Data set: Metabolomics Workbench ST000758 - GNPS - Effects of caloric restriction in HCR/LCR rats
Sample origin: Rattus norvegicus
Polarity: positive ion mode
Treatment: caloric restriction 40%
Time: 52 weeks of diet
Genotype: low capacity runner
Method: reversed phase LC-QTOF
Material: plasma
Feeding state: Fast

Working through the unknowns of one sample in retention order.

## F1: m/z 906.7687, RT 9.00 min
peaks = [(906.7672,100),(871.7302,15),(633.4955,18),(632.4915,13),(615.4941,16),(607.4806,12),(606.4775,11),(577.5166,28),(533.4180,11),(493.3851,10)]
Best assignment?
Best ion formula, uncertain: C55H104NO8+.
Annotated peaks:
- 906.7672 C55H104NO8+ precursor
- 633.4955 C38H67NO6+•
- 607.4806 C36H65NO6+•
- 606.4775 C36H64NO6+
- 577.5166 C37H69O4+
- 533.4180 C33H57O5+

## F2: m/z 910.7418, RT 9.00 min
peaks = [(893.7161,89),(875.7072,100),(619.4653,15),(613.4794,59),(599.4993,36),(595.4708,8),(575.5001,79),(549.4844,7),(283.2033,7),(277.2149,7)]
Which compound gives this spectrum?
Ion C57H100NO7+, likely [M+NH4]+ of C57H96O7; structure open. Class: Glycerolipids.
Annotated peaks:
- 893.7161 C57H97O7+ (loss of NH3)
- 875.7072 C57H95O6+ (loss of H2O + NH3)
- 613.4794 C39H65O5+
- 599.4993 C39H67O4+
- 595.4708 C39H63O4+
- 575.5001 C37H67O4+
- 549.4844 C35H65O4+
- 277.2149 C18H29O2+

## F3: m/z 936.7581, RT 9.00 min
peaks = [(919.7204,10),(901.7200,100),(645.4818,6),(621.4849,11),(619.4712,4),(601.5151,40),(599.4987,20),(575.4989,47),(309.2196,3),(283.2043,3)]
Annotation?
Best ion formula, uncertain: C59H102NO7+.
Annotated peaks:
- 621.4849 C41H65O4+
- 619.4712 C41H63O4+
- 601.5151 C39H69O4+
- 599.4987 C39H67O4+
- 575.4989 C37H67O4+

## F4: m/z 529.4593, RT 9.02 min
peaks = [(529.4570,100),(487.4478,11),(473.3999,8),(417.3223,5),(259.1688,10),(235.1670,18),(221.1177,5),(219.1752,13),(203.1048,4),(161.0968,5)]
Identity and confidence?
Best ion formula, uncertain: C35H61O3+.
Annotated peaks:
- 529.4570 C35H61O3+ precursor
- 487.4478 C33H59O2+ (loss of C2H2O)
- 473.3999 C31H53O3+ (loss of C4H8)
- 259.1688 C17H23O2+
- 221.1177 C13H17O3+
- 219.1752 C15H23O+
- 161.0968 C11H13O+
Structure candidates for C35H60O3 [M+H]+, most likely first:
- CCCCCCCCCCCCCCCCCCOC(=O)C=Cc1cc(C(C)(C)C)c(O)c(C(C)(C)C)c1: 0.12
- something else: 0.88

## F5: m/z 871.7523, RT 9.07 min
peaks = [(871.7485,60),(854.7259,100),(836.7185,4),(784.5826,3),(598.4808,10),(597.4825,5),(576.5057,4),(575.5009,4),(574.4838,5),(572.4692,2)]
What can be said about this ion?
Best ion formula, uncertain: C55H100NO6+. What was isolated is the M+1 isotope of that ion.

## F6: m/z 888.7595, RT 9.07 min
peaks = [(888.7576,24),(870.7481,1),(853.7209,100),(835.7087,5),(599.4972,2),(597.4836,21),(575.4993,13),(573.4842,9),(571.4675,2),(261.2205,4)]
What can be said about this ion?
The ion is C55H102NO7+.

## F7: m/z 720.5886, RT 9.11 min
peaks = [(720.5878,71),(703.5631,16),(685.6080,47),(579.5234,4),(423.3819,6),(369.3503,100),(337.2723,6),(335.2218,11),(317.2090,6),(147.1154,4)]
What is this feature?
[M+NH4]+ of C47H74O4, probably CCCCCC(O)C=CC1C(=O)C=CC1CC=CCCCC(=O)OC1CCC2(C)C(=CCC3C2CCC2(C)C(C(C)CCCC(C)C)CCC32)C1. Class: Steroids and steroid derivatives.
Annotated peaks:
- 720.5878 C47H78NO4+ precursor
- 703.5631 C47H75O4+ (loss of NH3)
- 423.3819 C27H51O3+
- 369.3503 C27H45+ (piece *C1CCC2(C)C(=CCC3C2CCC2(C)C(C(C)CCCC(C)C)CCC32)C1)
- 337.2723 C21H37O3+
- 335.2218 C20H31O4+ (piece *OC(=O)CCCC=CCC1C=CC(=O)C1C=CC(O)CCCCC)
- 317.2090 C20H29O3+ (piece *C(=O)CCCC=CCC1C=CC(=O)C1C=CC(O)CCCCC)
Structure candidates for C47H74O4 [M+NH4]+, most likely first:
- CCCCCC(O)C=CC1C(=O)C=CC1CC=CCCCC(=O)OC1CCC2(C)C(=CCC3C2CCC2(C)C(C(C)CCCC(C)C)CCC32)C1: 0.75
- something else: 0.25

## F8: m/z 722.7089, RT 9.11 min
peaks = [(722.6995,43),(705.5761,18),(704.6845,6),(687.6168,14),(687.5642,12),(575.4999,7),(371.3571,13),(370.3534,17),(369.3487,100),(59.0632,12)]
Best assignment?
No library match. Candidate ion formulas, none certain: C50H92NO+, score 0.15.
